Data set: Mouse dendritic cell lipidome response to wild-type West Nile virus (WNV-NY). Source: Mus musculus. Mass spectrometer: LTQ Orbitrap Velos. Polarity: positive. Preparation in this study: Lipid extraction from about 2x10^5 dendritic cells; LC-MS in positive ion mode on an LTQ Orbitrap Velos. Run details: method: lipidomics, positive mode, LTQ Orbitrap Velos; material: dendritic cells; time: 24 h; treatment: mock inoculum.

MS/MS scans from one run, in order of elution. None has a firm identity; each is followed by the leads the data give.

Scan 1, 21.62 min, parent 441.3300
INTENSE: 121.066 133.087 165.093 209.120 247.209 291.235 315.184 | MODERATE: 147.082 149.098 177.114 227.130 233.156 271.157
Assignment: Low-mass fragments fit 149.098 C10H13O+, 133.087 C6H13O3+, 121.066 C8H9O+. Possible markers: 133.087 (polyethylene glycol unit).

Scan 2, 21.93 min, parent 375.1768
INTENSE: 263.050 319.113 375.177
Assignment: Best ion formula, uncertain: C21H28O4P+.
Annotated peaks: 263.050: C13H12O4P+; 319.113: C17H20O4P+; 375.177: C21H28O4P+ precursor

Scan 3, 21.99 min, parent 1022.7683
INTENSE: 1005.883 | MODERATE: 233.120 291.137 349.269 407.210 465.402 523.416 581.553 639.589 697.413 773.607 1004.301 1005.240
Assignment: Best ion formula, uncertain: C51H108NO18+. A better scan would help confirm this. Much of the strong signal is not assigned to this ion.

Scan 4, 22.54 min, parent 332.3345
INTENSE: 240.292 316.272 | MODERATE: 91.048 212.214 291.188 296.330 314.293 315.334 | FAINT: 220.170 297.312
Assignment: The ion is C23H42N+. A better scan would help confirm this.

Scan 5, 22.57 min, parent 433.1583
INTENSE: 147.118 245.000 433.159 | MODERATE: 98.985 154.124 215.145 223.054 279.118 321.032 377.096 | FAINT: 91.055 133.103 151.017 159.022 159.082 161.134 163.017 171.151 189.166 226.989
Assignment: Neutral losses: C4H8 to 377.096. Low-mass fragments fit 161.134 C12H17+, 147.118 C11H15+, 91.055 C7H7+.

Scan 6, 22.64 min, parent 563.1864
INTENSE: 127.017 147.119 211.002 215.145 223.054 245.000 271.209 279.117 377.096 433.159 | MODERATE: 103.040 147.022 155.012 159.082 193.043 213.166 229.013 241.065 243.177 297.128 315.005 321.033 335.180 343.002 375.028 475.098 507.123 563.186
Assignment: Neutral losses: C4H8 to 507.123. Tentative formulas, best first: C24H37O11P2+ (100% of fragment height). If right, neutral C24H36O11P2, [M+H]+. If C24H37O11P2+: peaks explained: 507.123 C20H29O11P2+, 475.098 C19H25O10P2+, 433.159 C19H31O7P2+, 377.096 C15H23O7P2+, 375.028 C10H17O11P2+, 343.002 C9H13O10P2+, 321.033 C11H15O7P2+, 315.005 C8H13O9P2+, 297.128 C15H22O4P+, 279.117 C15H20O3P+, 271.209 C19H27O+, 245.000 C5H11O7P2+, 243.177 C17H23O+, 241.065 C11H14O4P+, 229.013 C5H10O8P+, 223.054 C11H12O3P+, 215.145 C15H19O+, 213.166 C16H21+, 211.002 C5H8O7P+, 159.082 C11H11O+, 155.012 C3H8O5P+, 147.119 C11H15+, 147.022 C5H8O3P+, 127.017 C2H8O4P+, 103.040 C4H7O3+.

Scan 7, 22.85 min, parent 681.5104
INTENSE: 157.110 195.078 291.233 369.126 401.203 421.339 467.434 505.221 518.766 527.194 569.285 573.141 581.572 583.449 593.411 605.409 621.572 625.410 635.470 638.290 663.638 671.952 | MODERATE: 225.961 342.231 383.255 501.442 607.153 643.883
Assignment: Neutral losses: C2H6O to 635.470. Low-mass fragments fit 157.110 C6H13N4O+.

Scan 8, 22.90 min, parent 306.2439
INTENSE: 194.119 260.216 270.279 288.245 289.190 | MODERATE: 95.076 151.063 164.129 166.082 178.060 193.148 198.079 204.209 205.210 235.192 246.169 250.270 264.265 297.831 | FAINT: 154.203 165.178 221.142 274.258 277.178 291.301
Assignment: Unassigned.
